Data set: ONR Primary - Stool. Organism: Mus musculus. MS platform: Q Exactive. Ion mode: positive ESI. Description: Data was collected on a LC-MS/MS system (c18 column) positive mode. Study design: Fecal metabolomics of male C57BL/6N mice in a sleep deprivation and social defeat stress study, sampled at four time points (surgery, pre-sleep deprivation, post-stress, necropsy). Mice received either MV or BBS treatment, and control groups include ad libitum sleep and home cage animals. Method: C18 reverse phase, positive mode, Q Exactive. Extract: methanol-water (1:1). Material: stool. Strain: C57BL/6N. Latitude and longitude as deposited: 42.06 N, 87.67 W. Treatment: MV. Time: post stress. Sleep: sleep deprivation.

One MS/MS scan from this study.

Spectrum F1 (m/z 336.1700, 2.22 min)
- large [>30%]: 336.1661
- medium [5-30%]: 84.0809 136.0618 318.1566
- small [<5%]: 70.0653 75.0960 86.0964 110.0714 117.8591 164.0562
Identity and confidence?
Low-mass fragments fit 136.0618 C5H6N5+, 110.0714 C5H8N3+, 86.0964 C5H12N+, 84.0809 C5H10N+, 70.0653 C4H8N+. Often a marker: 136.0618 (protonated adenine), 84.0809 (lysine or pipecolate immonium); isomers are possible. Tentative formulas, best first: C12H26N5O4S+ (score 0.46, explains 72%).
